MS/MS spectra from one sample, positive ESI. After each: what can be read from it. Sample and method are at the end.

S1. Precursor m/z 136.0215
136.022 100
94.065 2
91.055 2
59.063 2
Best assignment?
Ion formula probably C7H6NS+. Retention 565 s.

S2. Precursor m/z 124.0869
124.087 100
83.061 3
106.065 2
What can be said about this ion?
Composition C6H10N3+; not identified further. This scan alone may not settle the call. Estimated probability 0.93. Retention 589 s.
Peaks: 83.061 C4H7N2+ loss of C2H3N | 124.087 C6H10N3+ precursor

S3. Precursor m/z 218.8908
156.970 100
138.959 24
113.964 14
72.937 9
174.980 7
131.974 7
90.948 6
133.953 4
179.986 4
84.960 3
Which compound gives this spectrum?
Reads as inorganic or metal-containing ion. Estimated probability 0.80. Retention 718 s.

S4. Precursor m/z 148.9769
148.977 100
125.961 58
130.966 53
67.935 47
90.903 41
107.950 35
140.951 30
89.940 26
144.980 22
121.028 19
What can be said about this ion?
Reads as inorganic or metal-containing ion. Estimated probability 0.80. Retention 716 s.

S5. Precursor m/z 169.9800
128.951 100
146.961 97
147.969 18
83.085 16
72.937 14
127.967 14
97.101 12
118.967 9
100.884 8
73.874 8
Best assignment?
Reads as inorganic or metal-containing ion. Estimated probability 0.80. Retention 583 s.

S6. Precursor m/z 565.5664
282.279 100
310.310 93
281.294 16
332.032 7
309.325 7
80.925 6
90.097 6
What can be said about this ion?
Likely N-[2-(hexadecanoylamino)ethyl]octadecanamide, CCCCCCCCCCCCCCCCCC(=O)NCCNC(=O)CCCCCCCCCCCCCCC or a close isomer (C36H72N2O2, [M+H]+). Estimated probability 0.72. Retention 578 s.
Possible structures for C36H72N2O2 [M+H]+ (probability): N-[2-(hexadecanoylamino)ethyl]octadecanamide, CCCCCCCCCCCCCCCCCC(=O)NCCNC(=O)CCCCCCCCCCCCCCC: 72% | other: 28%
Peaks: 281.294 C18H37N2+ | 282.279 C18H36NO+ | 309.325 C20H41N2+ | 310.310 C20H40NO+

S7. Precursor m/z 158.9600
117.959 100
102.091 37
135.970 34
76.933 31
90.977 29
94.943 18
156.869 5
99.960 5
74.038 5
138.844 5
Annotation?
Reads as inorganic or metal-containing ion. Estimated probability 0.80. Retention 544 s.

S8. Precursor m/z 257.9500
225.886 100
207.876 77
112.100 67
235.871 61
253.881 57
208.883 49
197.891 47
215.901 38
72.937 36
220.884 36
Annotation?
Reads as inorganic or metal-containing ion. Estimated probability 0.80. Retention 717 s.

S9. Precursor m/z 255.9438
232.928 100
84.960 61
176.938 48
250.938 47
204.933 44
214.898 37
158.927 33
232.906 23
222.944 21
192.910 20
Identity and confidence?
Reads as inorganic or metal-containing ion. Estimated probability 0.80. Retention 722 s.

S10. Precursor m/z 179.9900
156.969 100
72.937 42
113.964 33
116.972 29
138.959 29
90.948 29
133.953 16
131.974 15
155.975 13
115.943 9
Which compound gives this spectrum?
Reads as inorganic or metal-containing ion. Estimated probability 0.80. Retention 710 s.

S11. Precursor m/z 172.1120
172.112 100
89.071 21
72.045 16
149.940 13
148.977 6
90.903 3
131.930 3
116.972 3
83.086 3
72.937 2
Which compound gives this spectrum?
Formula: undetermined. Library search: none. Retention 558 s.

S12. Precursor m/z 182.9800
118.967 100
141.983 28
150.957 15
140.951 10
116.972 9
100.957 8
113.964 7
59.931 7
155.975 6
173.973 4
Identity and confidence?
Reads as inorganic or metal-containing ion. Estimated probability 0.80. Retention 534 s.

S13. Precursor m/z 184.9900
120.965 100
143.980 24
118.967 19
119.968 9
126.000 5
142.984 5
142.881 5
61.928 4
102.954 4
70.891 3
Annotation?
Reads as inorganic or metal-containing ion. Estimated probability 0.80. Retention 655 s.

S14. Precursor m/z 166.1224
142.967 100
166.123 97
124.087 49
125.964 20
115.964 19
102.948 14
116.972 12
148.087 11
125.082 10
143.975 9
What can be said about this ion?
Ion formula probably C10H16NO+. This spectrum alone may not be enough to confirm it. Much of the strong signal is not assigned to this ion. Retention 546 s.

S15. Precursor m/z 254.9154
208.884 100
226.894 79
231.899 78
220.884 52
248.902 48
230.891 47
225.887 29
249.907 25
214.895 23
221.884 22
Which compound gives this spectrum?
Reads as inorganic or metal-containing ion. Estimated probability 0.80. Retention 714 s.

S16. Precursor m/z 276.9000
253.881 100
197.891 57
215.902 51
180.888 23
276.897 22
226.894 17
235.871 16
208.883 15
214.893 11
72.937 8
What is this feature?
Reads as inorganic or metal-containing ion. Estimated probability 0.80. Retention 725 s.

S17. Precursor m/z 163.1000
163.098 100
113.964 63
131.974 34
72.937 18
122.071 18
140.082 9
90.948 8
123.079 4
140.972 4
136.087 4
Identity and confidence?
Formula: undetermined. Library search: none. Retention 705 s.

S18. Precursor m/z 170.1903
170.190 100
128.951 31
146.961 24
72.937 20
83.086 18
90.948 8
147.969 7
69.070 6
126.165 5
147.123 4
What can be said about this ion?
Ion formula probably C11H24N+. Retention 589 s.

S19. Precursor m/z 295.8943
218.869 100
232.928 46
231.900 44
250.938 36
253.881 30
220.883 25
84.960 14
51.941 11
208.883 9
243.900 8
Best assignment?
Reads as inorganic or metal-containing ion. Estimated probability 0.65. Retention 721 s.

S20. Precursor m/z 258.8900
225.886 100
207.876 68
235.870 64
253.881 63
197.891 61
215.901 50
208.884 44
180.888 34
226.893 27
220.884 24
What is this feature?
Reads as inorganic or metal-containing ion. Estimated probability 0.80. Retention 718 s.

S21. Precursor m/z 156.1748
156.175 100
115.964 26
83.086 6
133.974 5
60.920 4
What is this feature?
Composition C10H22N+; not identified further. Retention 596 s.

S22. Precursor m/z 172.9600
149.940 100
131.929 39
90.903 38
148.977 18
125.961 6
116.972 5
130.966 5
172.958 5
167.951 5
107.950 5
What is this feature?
Reads as inorganic or metal-containing ion. Estimated probability 0.80. Retention 546 s.

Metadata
Source: Rattus norvegicus
Acquired on: Q Exactive
Preparation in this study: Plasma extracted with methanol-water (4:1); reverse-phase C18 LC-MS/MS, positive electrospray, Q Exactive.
Sample: time: day 60; treatment: prebiotic diet; strain: Sprague-Dawley; latitude and longitude as deposited: 40.10 N, 102.50 W; light cycle: circadian disruption; method: C18 reverse phase, positive mode, Q Exactive; extract: methanol-water (4:1); material: blood plasma
Dataset: ONR Primary - Rat - plasma
